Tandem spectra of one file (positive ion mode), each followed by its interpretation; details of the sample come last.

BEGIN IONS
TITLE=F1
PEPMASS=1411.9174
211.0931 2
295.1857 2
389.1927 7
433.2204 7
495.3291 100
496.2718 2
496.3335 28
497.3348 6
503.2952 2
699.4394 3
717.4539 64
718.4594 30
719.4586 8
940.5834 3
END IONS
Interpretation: Tentative composition C78H132NaO20+. Elutes at 842 s.

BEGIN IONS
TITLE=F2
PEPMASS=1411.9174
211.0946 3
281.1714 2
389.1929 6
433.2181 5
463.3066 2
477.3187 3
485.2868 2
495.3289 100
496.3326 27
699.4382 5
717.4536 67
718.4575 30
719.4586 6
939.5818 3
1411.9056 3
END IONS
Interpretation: Tentative composition C78H132NaO20+. Elutes at 843 s.

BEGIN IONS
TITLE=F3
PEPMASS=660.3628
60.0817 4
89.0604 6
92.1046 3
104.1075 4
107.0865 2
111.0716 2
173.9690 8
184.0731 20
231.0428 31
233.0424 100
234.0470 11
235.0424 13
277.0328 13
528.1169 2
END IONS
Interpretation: Fragments with one fitting formula: 89.0604 C4H9O2+. Candidate ion formulas, none certain: C34H56NNaO8P+, score 0.13. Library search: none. Elutes at 844 s.

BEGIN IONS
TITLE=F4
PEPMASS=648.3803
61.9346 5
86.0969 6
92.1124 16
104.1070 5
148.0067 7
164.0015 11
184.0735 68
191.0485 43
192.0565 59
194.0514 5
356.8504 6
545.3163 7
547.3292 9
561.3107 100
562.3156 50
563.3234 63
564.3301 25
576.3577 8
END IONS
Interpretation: Fragments with one fitting formula: 104.1070 C5H14NO+, 86.0969 C5H12N+. No confident formula. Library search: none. Elutes at 844 s.

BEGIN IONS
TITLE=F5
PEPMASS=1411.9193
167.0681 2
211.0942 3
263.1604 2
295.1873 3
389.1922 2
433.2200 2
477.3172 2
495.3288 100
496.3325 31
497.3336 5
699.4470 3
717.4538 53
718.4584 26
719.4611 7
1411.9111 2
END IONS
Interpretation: Tentative composition C78H132NaO20+. Elutes at 846 s.

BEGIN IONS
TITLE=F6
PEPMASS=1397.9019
176.1498 4
211.0943 5 C9H16NaO4+
213.0799 3
403.2034 3
433.2210 11 C22H34NaO7+
461.7864 4
479.2972 16 C34H39O2+
481.3124 50 C34H41O2+
482.3163 12
495.3292 100
496.3336 24
701.4191 6
703.4360 39
704.4445 6
717.4544 53
718.4614 25
829.4230 4
925.5729 4
939.5588 4
998.2078 4
END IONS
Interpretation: [M+Na]+ of C77H130O20; a weak lead is swinholide B, COC1CC(C)OC(CCC(C)C(O)C(C)C2OC(=O)C=CC(C)=CCC(O)CC3C=CCC(CC(OC)C(C)C(O)CC(O)C(C)C(C(C)C(O)C(C)CCC4CC(OC)CC(C)O4)OC(=O)C=CC(C)=CCC(O)CC4C=CCC(CC(OC)CC(O)CC(O)C2C)O4)O3)C1 or something close to it. Elutes at 846 s.

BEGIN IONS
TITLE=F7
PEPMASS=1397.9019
206.8381 5
281.1716 7
364.2519 4
389.1930 8 C29H25O+
433.2190 8 C31H29O2+
479.2949 5
481.3139 67
482.3183 24
495.3304 100 C26H48NaO7+
496.3332 33
506.9170 5
701.4254 9
703.4412 58
704.4436 18
717.4539 55
718.4541 28
754.3141 5
1063.5415 6
1375.5518 6
END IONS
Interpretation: Tentative composition C77H130NaO20+. Elutes at 847 s.
Possible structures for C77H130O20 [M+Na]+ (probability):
- COC1CC(C)OC(CCC(C)C(O)C(C)C2CC(O)CC(O)C(C)C(OC)CC3CC=CC(CC(O)CC=C(C)C=CC(=O)OC(C(C)CCC4CC(OC)CC(C)O4)C(C)C(O)C(C)C(O)CC(O)C(C)C(OC)CC4CC=CC(CC(O)CC=C(C)C=CC(=O)O2)O4)O3)C1, p=19%
- swinholide G, COC1CC(C)OC(CCC(C)C(O)C(C)C2CC(O)CC(O)C(C)C(OC)CC3CC=CC(CC(O)CC=C(C)C=CC(=O)OC(C(C)C(O)C(C)CCC4CC(OC)CC(C)O4)C(C)C(O)CC(O)C(C)C(OC)CC4CC=CC(CC(O)CC=C(C)C=CC(=O)O2)O4)O3)C1, p=11%
- swinholide B, COC1CC(C)OC(CCC(C)C(O)C(C)C2OC(=O)C=CC(C)=CCC(O)CC3C=CCC(CC(OC)C(C)C(O)CC(O)C(C)C(C(C)C(O)C(C)CCC4CC(OC)CC(C)O4)OC(=O)C=CC(C)=CCC(O)CC4C=CCC(CC(OC)CC(O)CC(O)C2C)O4)O3)C1, p=11%
- Swinholide C/G, COC1CC(C)OC(CCC(C)C(O)C(C)C2OC(=O)C=CC(C)=CCC(O)CC3C=CCC(CC(OC)C(C)C(O)CC(O)C(C)C(C(C)C(O)C(C)CCC4CC(O)CC(C)O4)OC(=O)C=CC(C)=CCC(O)CC4C=CCC(CC(OC)C(C)C(O)CC(O)C2C)O4)O3)C1, p=8%
- swinholide D, COC1CC(C)OC(CCC(C)C(O)C(C)C2OC(=O)C=CC(C)=CCC(O)CC3C=CCC(CC(OC)C(C)C(O)CC(O)C(C)C(C(C)C(O)C(C)CCC4CC(OC)CC(C)O4)OC(=O)C=CC(C)=CCC(O)CC4C=CCC(CC(O)C(C)C(O)CC(O)C2C)O4)O3)C1, p=4%
- not listed, p=47%

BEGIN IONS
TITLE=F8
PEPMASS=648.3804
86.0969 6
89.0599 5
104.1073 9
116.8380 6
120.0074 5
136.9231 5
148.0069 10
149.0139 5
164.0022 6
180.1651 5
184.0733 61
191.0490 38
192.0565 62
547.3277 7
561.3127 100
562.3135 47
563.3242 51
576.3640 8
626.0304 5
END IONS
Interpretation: Fragments with one fitting formula: 104.1073 C5H14NO+, 89.0599 C4H9O2+, 86.0969 C5H12N+. No confident formula. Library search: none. Elutes at 848 s.

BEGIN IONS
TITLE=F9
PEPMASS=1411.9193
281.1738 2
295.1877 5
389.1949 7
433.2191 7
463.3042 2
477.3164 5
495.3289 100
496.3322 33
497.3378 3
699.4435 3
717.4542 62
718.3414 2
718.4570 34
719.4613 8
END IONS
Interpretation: Tentative composition C78H132NaO20+. Elutes at 848 s.

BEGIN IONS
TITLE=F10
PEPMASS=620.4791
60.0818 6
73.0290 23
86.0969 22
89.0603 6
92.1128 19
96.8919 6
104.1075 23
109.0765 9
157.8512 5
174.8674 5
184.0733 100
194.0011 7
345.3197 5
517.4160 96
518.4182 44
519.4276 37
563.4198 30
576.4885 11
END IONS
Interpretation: Fragments with one fitting formula: 109.0765 C6H9N2+, 104.1075 C5H14NO+, 89.0603 C4H9O2+, 86.0969 C5H12N+, 73.0290 C3H5O2+. No confident formula. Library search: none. Elutes at 848 s.

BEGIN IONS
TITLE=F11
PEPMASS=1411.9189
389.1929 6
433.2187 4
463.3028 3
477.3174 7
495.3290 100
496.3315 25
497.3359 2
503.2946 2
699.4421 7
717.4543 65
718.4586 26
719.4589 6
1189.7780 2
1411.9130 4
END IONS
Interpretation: Tentative composition C78H132NaO20+. Elutes at 849 s.

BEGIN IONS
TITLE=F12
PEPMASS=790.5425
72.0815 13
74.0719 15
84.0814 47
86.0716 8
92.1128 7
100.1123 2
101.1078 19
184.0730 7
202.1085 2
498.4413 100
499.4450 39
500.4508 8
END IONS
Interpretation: Fragments with one fitting formula: 101.1078 C5H13N2+, 86.0716 C3H8N3+, 84.0814 C5H10N+, 74.0719 C2H8N3+, 72.0815 C4H10N+. No confident formula. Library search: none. Elutes at 852 s.

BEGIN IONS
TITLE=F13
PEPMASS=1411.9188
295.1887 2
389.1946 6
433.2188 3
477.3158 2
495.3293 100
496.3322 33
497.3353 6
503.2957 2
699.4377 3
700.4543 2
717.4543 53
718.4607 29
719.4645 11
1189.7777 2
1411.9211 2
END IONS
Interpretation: Tentative composition C78H132NaO20+. Elutes at 853 s.

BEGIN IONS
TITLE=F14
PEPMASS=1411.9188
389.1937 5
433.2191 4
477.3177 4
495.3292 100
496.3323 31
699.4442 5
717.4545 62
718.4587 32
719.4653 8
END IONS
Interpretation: Tentative composition C78H132NaO20+. Elutes at 854 s.

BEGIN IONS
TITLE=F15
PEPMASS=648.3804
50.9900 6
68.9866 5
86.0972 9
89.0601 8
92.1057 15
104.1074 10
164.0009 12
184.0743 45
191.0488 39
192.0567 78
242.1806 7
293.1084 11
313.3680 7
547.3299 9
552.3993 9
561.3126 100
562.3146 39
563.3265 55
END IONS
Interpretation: Fragments with one fitting formula: 104.1074 C5H14NO+, 89.0601 C4H9O2+, 86.0972 C5H12N+. No confident formula. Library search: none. Elutes at 854 s.

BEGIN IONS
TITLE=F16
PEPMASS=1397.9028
167.0675 3
211.0942 9 C9H16NaO4+
245.1152 3
281.1712 2
292.3570 2
389.1938 9 C20H30NaO6+
433.2181 8 C31H29O2+
471.2685 3
477.3148 5 C33H42NaO+
479.2996 15 C25H44NaO7+
480.3034 7
481.3132 54 C34H41O2+
482.3188 16
495.3289 100 C35H43O2+
496.3311 35
497.3357 3
655.4527 4
676.3065 2
685.4155 4
701.4198 3
703.3219 2
703.4392 48
704.4435 22
705.4487 3
717.4548 49
718.4561 22
719.4614 4
1397.8953 4 C77H130NaO20+ (precursor)
END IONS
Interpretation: [M+Na]+ of C77H130O20; a weak lead is swinholide B, COC1CC(C)OC(CCC(C)C(O)C(C)C2OC(=O)C=CC(C)=CCC(O)CC3C=CCC(CC(OC)C(C)C(O)CC(O)C(C)C(C(C)C(O)C(C)CCC4CC(OC)CC(C)O4)OC(=O)C=CC(C)=CCC(O)CC4C=CCC(CC(OC)CC(O)CC(O)C2C)O4)O3)C1 or something close to it. Elutes at 854 s.

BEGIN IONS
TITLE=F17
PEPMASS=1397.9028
197.0782 4
211.0946 5 C9H16NaO4+
245.1147 3
281.1713 4
389.1936 17 C20H30NaO6+
419.1992 4
433.2246 17 C24H33O7+
434.2211 4
477.3248 3
479.2946 12
481.3138 60
482.3178 18
485.2890 4
495.3296 100
496.3320 40
497.3378 5
655.4510 4
694.5691 3
699.4388 4
701.4285 4
703.4407 50
704.4523 19
705.4418 4
717.4556 55
718.4600 33
719.4632 10
1214.3754 3
1397.9075 4 C77H130NaO20+ (precursor)
END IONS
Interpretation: [M+Na]+ of C77H130O20; a weak lead is swinholide B, COC1CC(C)OC(CCC(C)C(O)C(C)C2OC(=O)C=CC(C)=CCC(O)CC3C=CCC(CC(OC)C(C)C(O)CC(O)C(C)C(C(C)C(O)C(C)CCC4CC(OC)CC(C)O4)OC(=O)C=CC(C)=CCC(O)CC4C=CCC(CC(OC)CC(O)CC(O)C2C)O4)O3)C1 or something close to it. Elutes at 855 s.

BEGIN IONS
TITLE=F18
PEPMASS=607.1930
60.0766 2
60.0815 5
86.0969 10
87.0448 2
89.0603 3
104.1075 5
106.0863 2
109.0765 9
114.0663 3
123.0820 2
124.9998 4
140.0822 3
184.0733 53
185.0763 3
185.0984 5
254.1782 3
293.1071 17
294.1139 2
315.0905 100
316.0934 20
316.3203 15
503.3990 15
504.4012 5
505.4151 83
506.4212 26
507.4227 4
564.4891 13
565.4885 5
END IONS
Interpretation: Fragments with one fitting formula: 109.0765 C6H9N2+, 86.0969 C5H12N+. No confident formula. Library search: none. Elutes at 855 s.

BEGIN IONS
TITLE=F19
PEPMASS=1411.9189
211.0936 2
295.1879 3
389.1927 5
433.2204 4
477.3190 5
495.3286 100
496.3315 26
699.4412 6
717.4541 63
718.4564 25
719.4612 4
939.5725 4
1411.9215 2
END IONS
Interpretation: Tentative composition C78H132NaO20+. Elutes at 856 s.

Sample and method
Organism or sample type: Theonella swinhoei
Acquired on: Q Exactive
Preparation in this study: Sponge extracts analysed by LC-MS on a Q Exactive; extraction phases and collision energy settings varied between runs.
Sample: material: sponge tissue
Study: Theonella swinhoei (white chemotype)
